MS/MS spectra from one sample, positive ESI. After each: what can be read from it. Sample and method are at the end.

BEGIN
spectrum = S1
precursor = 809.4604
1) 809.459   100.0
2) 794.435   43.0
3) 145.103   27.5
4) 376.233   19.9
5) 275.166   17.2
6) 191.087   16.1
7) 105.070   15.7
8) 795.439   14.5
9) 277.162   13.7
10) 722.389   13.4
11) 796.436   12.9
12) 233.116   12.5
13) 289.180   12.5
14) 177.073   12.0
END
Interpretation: Low-mass fragments fit 105.070 C8H9+. Observed at 8.2 min.

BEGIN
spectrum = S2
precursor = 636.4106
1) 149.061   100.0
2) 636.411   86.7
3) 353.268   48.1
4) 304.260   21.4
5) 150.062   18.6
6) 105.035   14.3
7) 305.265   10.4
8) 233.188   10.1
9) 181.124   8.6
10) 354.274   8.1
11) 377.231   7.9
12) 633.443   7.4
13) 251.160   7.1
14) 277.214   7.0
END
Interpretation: Ion formula probably C35H58NO9+. This scan alone may not settle the call. Observed at 8.0 min.

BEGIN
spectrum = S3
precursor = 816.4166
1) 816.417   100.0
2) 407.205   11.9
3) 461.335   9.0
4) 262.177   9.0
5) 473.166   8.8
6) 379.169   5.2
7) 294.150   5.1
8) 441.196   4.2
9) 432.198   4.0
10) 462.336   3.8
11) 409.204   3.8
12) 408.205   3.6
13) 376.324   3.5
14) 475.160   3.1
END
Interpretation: Unknown. Observed at 8.1 min.

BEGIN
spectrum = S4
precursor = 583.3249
1) 583.324   100.0 = precursor
2) 304.264   10.5
3) 251.163   7.0
4) 431.276   6.7
5) 271.165   4.4
6) 261.072   4.3 = C12H14NaO5+
7) 581.363   4.0
8) 233.190   3.3 = C16H25O+
9) 580.374   3.3
10) 133.100   3.2
11) 223.097   3.1 = C12H15O4+
12) 253.122   3.0 = C17H17O2+
13) 223.139   3.0
14) 255.167   2.9
END
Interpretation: Ion formula probably C32H48NaO8+. Observed at 8.2 min.

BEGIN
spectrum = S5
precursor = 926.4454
1) 926.446   100.0 = precursor
2) 876.408   8.2 = C43H66N5O8S3+
3) 172.024   8.0
4) 707.339   7.7
5) 894.412   7.3 = C43H68N5O9S3+
6) 299.139   6.7
7) 880.455   6.7 = C43H70N5O10S2+
8) 521.209   6.7
9) 503.207   6.4
10) 409.201   6.2
11) 377.169   6.0
12) 756.287   5.8 = C36H54NO10S3+
13) 421.229   5.4
14) 359.160   5.4
END
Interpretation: Likely Hoiamide A, CCCC(C)C(O)C(C)C1OC(=O)C(C(C)O)NC(=O)C(C(C)C)OC(=O)C(C)C(O)C(C(C)CC)NC(=O)C2(C)CSC(=N2)C2(C)CSC(=N2)c2csc(n2)CC(OC)C1C (C44H71N5O10S3, [M+H]+). Observed at 8.1 min.
Possible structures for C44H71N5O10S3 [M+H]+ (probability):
Hoiamide A, CCCC(C)C(O)C(C)C1OC(=O)C(C(C)O)NC(=O)C(C(C)C)OC(=O)C(C)C(O)C(C(C)CC)NC(=O)C2(C)CSC(=N2)C2(C)CSC(=N2)c2csc(n2)CC(OC)C1C, p=0.83
other, p=0.17

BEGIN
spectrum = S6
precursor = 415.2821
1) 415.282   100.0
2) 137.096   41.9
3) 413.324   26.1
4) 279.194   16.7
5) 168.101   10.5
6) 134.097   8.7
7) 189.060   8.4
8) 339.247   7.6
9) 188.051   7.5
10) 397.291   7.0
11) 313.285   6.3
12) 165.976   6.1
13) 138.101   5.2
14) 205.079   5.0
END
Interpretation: Low-mass fragments fit 134.097 C9H12N+. Observed at 8.3 min.

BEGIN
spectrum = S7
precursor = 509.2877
1) 509.287   100.0 = precursor
2) 397.166   8.6
3) 119.084   7.6
4) 172.095   7.3
5) 248.060   6.7
6) 163.111   5.2 = C11H15O+
7) 507.366   4.6
8) 223.096   4.5 = C12H15O4+
END
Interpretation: The ion is C29H42NaO6+. This ion alone may not settle the call. Observed at 8.3 min.

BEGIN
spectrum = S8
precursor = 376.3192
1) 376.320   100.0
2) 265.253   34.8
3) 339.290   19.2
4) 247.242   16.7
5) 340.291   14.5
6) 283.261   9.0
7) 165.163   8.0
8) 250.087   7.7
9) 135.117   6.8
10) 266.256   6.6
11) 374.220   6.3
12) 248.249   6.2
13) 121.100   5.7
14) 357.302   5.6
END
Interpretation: Low-mass fragments fit 165.163 C12H21+, 135.117 C10H15+. Ranked ion formulas (unconfirmed): C24H42NO2+ (score 0.11, explains 60%). Observed at 8.1 min.

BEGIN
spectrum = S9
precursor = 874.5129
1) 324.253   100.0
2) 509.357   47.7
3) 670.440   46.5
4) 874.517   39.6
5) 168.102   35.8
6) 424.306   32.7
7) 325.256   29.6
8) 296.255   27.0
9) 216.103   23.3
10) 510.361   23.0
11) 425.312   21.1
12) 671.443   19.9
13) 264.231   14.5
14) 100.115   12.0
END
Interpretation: Not annotated. Observed at 8.6 min.

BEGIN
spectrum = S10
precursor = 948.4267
1) 948.425   100.0 = precursor
2) 115.076   17.6 = C6H11O2+
3) 603.367   7.4
4) 685.412   6.7
5) 129.092   6.2
6) 608.268   6.2
7) 931.420   5.9 = C44H70N5NaO9S3+•
8) 607.251   5.2
9) 831.529   4.8
10) 457.273   4.8
11) 211.134   4.6 = C12H19O3+
12) 109.099   4.5
13) 301.154   4.5
14) 175.109   4.4
END
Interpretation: Likely Hoiamide A, CCCC(C)C(O)C(C)C1OC(=O)C(C(C)O)NC(=O)C(C(C)C)OC(=O)C(C)C(O)C(C(C)CC)NC(=O)C2(C)CSC(=N2)C2(C)CSC(=N2)c2csc(n2)CC(OC)C1C (C44H71N5O10S3, [M+Na]+). This ion alone may not settle the call. Observed at 8.1 min.

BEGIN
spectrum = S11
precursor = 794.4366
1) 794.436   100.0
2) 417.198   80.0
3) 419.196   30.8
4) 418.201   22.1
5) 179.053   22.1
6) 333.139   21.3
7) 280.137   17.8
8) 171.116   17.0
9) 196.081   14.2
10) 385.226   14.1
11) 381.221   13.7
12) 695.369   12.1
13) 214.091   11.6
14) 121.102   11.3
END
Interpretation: Low-mass fragments fit 121.102 C9H13+. Observed at 8.2 min.

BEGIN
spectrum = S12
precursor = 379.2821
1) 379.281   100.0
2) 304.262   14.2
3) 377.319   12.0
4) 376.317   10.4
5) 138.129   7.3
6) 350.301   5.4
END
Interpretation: The ion is C21H40NaO4+. This ion alone may not settle the call. Observed at 8.0 min.

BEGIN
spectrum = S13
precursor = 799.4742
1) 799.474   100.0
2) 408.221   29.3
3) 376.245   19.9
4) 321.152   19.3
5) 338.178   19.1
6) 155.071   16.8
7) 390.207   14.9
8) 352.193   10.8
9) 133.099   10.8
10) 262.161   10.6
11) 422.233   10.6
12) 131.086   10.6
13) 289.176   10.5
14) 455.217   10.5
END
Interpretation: Low-mass fragments fit 155.071 C8H11O3+, 131.086 C10H11+. Observed at 8.4 min.

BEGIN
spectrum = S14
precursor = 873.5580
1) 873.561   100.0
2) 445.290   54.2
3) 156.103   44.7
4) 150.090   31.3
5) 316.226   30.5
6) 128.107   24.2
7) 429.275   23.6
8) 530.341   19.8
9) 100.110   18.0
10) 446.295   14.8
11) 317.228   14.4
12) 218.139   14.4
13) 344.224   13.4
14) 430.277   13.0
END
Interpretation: Not annotated. Observed at 8.4 min.

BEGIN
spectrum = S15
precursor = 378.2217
1) 378.222   100.0 = precursor
2) 182.097   52.3 = C13H12N+
3) 105.070   16.9 = C8H9+
4) 376.319   12.6
5) 196.113   4.3
6) 183.102   4.2
7) 181.090   4.1
8) 197.116   3.6
9) 123.080   2.9
10) 179.084   2.8
11) 156.139   2.7
12) 274.164   2.7
13) 258.132   2.2
14) 106.071   2.0
END
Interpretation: Likely formula C28H27N ([M+H]+, ion C28H28N+). This scan alone may not settle the call. Observed at 8.5 min.
Possible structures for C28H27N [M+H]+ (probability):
4-(1-phenylethyl)-N-[4-(1-phenylethyl)phenyl]aniline, CC(c1ccccc1)c1ccc(Nc2ccc(C(C)c3ccccc3)cc2)cc1, p=0.27
2-(1-phenylethyl)-N-[2-(1-phenylethyl)phenyl]aniline, CC(c1ccccc1)c1ccccc1Nc1ccccc1C(C)c1ccccc1, p=0.10
3-(1-phenylethyl)-N-[3-(1-phenylethyl)phenyl]aniline, CC(c1ccccc1)c1cccc(Nc2cccc(C(C)c3ccccc3)c2)c1, p=0.05
other, p=0.58

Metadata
Species: Cyanobacteria
Instrument: maXis
Study design: A library of fractions from cyanobacterial collections was profiled by LC-MS/MS for natural product discovery on plates 32, 33 and 34. Runs are fractions of different collections plus solvent blanks; no experimental groups are compared.
Data set: Cyanobacteria Plate 32 33 34
